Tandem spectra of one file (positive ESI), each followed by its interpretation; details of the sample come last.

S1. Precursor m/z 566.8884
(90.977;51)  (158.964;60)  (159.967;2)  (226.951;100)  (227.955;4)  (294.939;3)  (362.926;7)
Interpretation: Reads as inorganic or metal-containing ion. Estimated probability 0.80. RT = 4.5 min

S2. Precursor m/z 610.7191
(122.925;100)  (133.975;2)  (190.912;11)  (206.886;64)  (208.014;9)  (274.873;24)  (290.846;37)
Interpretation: Reads as inorganic or metal-containing ion. Estimated probability 0.80. RT = 4.7 min

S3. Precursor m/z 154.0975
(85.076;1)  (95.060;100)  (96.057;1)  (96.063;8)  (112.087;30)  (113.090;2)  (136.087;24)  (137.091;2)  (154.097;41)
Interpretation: Likely N-Acetylhistamine, CC(=O)NCCc1c[nH]cn1 (C7H11N3O, [M+H]+). Estimated probability 0.88. RT = 4.3 min.
Assigned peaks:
m/z 95.060 C5H7N2+ (*CCc1c[nH]cn1)
m/z 112.087 C5H10N3+
m/z 136.087 C7H10N3+
m/z 154.097 precursor
Ranked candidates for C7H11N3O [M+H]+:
N-Acetylhistamine, CC(=O)NCCc1c[nH]cn1 0.88
other 0.12

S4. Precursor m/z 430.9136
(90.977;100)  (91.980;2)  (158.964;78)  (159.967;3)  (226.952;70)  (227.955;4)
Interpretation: Reads as salt cluster ion (C6H6O12Na7+). Estimated probability 0.84. RT = 4.5 min

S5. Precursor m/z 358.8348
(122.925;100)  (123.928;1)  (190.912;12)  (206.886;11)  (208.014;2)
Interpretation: Reads as inorganic or metal-containing ion. Estimated probability 0.80. RT = 4.6 min

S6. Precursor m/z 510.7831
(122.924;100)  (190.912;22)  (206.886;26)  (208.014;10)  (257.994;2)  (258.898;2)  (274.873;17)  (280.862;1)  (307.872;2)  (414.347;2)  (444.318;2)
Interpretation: Reads as inorganic or metal-containing ion. Estimated probability 0.80. RT = 4.6 min

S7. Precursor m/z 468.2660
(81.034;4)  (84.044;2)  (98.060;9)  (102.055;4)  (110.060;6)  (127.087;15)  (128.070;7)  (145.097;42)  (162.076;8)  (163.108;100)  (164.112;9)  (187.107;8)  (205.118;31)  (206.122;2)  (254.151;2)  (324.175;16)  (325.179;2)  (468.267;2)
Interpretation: Likely Tobramycin, NCC1OC(OC2C(N)CC(N)C(OC3OC(CO)C(O)C(N)C3O)C2O)C(N)CC1O (C18H37N5O9, [M+H]+). Likely class: Organooxygen compounds. Estimated probability 0.89. RT = 4.3 min.
Assigned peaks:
m/z 98.060 C5H8NO+
m/z 110.060 C6H8NO+
m/z 127.087 C6H11N2O+
m/z 128.070 C6H10NO2+
m/z 145.097 C6H13N2O2+ (*C1OC(CN)C(O)CC1N)
m/z 163.108 C6H15N2O3+ (*OC1OC(CN)C(O)CC1N)
m/z 187.107 C8H15N2O3+
m/z 205.118 C8H17N2O4+
m/z 324.175 C12H26N3O7+ (*OC1C(N)CC(N)C(OC2OC(CO)C(O)C(N)C2O)C1O)
m/z 468.267 precursor
Ranked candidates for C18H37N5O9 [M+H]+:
Tobramycin, NCC1OC(OC2C(N)CC(N)C(OC3OC(CO)C(O)C(N)C3O)C2O)C(N)CC1O 0.89
other 0.11

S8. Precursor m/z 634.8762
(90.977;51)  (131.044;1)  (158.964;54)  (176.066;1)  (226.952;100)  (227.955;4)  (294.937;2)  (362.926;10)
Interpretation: Reads as inorganic or metal-containing ion. Estimated probability 0.80. RT = 4.5 min

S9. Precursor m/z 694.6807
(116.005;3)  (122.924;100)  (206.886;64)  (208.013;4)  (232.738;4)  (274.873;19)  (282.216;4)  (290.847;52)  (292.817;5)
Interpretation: Reads as inorganic or metal-containing ion. Estimated probability 0.80. RT = 4.7 min

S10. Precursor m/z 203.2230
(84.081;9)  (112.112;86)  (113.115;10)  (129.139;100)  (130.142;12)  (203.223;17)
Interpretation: [M+H]+ of C10H26N4: Spermine, NCCCNCCCCNCCCN, or an isomer much like it. RT = 4.3 min

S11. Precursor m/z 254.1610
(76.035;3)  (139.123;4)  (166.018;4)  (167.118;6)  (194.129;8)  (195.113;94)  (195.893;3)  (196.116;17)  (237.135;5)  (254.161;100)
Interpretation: Tentatively Verpacamide A, NC(N)=NCCCC1NC(=O)C2CCCN2C1=O or a related isomer (C11H19N5O2, [M+H]+). Likely class: Carboxylic acids and derivatives. Estimated probability 0.58. RT = 4.4 min.
Assigned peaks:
m/z 139.123 C8H15N2+
m/z 167.118 C9H15N2O+
m/z 194.129 C10H16N3O+
m/z 195.113 C10H15N2O2+
m/z 237.135 C11H17N4O2+
m/z 254.161 precursor
Ranked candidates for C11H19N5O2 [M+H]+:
Verpacamide A, NC(N)=NCCCC1NC(=O)C2CCCN2C1=O 0.58
other 0.42

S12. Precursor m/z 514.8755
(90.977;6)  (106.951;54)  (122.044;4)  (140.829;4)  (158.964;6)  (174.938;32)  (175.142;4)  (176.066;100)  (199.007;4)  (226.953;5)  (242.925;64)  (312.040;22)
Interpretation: Reads as inorganic or metal-containing ion. Estimated probability 0.80. RT = 4.6 min

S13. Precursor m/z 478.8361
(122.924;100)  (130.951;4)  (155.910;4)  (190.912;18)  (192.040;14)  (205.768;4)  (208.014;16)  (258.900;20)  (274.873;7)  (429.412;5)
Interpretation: Reads as inorganic or metal-containing ion. Estimated probability 0.80. RT = 4.6 min

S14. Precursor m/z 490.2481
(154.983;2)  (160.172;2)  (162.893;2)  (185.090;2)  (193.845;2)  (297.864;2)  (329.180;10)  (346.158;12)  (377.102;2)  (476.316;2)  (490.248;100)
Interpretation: Likely Tobramycin, NCC1OC(OC2C(N)CC(N)C(OC3OC(CO)C(O)C(N)C3O)C2O)C(N)CC1O (C18H37N5O9, [M+Na]+). Likely class: Organooxygen compounds. Estimated probability 0.82. RT = 4.3 min.
Assigned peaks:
m/z 154.983 C2H3O8+
m/z 185.090 C6H14N2NaO3+
m/z 346.158 C12H25N3NaO7+
m/z 490.248 precursor
Ranked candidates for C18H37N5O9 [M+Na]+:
Tobramycin, NCC1OC(OC2C(N)CC(N)C(OC3OC(CO)C(O)C(N)C3O)C2O)C(N)CC1O 0.82
other 0.18

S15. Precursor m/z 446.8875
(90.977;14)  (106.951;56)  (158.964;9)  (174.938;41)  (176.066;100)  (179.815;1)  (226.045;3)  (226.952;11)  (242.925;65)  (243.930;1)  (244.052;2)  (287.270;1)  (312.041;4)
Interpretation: Reads as inorganic or metal-containing ion. Estimated probability 0.80. RT = 4.6 min

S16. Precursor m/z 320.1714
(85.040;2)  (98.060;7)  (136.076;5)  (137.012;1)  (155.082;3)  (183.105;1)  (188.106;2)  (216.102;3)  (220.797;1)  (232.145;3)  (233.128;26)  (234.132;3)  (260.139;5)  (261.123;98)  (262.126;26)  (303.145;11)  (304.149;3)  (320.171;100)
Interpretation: Tentatively N=C(N)NCCCC1NC(=O)C(Cc2ccc(O)cc2)NC1=O or a related isomer (C15H21N5O3, [M+H]+). Likely class: Carboxylic acids and derivatives. Estimated probability 0.68. RT = 4.4 min.
Assigned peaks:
m/z 98.060 C5H8NO+
m/z 136.076 C8H10NO+
m/z 233.128 C13H17N2O2+
m/z 260.139 C14H18N3O2+
m/z 261.123 C14H17N2O3+
m/z 303.145 C15H19N4O3+
m/z 320.171 precursor
Ranked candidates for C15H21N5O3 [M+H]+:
N=C(N)NCCCC1NC(=O)C(Cc2ccc(O)cc2)NC1=O 0.68
other 0.32

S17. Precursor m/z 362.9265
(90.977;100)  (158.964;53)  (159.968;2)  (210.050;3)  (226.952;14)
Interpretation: Reads as salt cluster ion (C5H5O10Na6+). Estimated probability 0.94. RT = 4.5 min

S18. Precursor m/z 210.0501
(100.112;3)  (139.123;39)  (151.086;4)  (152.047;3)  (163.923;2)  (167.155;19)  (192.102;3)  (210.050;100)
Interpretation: No formula scored well. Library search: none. RT = 4.3 min

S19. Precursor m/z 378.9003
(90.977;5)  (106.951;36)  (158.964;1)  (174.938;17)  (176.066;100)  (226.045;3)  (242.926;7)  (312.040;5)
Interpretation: Reads as salt cluster ion (C5H5O10Na5K+). Estimated probability 0.68. RT = 4.6 min

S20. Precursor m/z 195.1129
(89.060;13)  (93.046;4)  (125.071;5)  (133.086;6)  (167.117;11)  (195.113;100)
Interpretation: Likely formula C10H14N2O2 ([M+H]+, ion C10H15N2O2+). Estimated probability 0.85. RT = 4.5 min.
Assigned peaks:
m/z 93.046 C5H5N2+
m/z 125.071 C6H9N2O+
m/z 167.117 C9H15N2O+
m/z 195.113 precursor
Ranked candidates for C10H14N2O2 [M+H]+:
O=C1C2CCCN2C(=O)C2CCCN12 0.30
N-(1-methyl-2-oxo-1-azaspiro[4.4]non-3-en-4-yl)formamide, CN1C(=O)C=C(NC=O)C12CCCC2 0.03
other 0.67

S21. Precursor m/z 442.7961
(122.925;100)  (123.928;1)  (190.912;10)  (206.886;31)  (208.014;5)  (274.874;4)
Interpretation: Reads as inorganic or metal-containing ion. Estimated probability 0.80. RT = 4.6 min

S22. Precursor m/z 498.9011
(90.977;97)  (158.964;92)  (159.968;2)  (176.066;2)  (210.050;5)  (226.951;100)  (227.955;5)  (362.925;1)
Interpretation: Reads as salt cluster ion (C7H3O10F6Na6+). Estimated probability 0.96. RT = 4.5 min

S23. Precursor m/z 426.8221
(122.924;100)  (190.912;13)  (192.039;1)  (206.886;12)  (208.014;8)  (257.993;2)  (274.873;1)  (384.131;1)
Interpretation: Reads as inorganic or metal-containing ion. Estimated probability 0.80. RT = 4.6 min

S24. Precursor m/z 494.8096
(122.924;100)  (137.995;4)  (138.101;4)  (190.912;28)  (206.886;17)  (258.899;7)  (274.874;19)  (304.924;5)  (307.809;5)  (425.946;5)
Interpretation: Reads as inorganic or metal-containing ion. Estimated probability 0.80. RT = 4.7 min

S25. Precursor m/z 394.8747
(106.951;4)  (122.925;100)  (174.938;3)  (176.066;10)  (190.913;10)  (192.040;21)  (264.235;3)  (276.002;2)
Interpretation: Reads as inorganic or metal-containing ion. Estimated probability 0.80. RT = 4.6 min

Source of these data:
Species: Homo sapiens
MS platform: Q Exactive
Preparation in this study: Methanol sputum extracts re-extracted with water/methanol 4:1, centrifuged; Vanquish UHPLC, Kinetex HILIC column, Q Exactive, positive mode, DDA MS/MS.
This injection: aspergillus reads: present; treatment: tobramycin; extract: methanol, then water/methanol 4:1; clinical group: cystic fibrosis; material: sputum; method: HILIC positive DDA Q Exactive
Data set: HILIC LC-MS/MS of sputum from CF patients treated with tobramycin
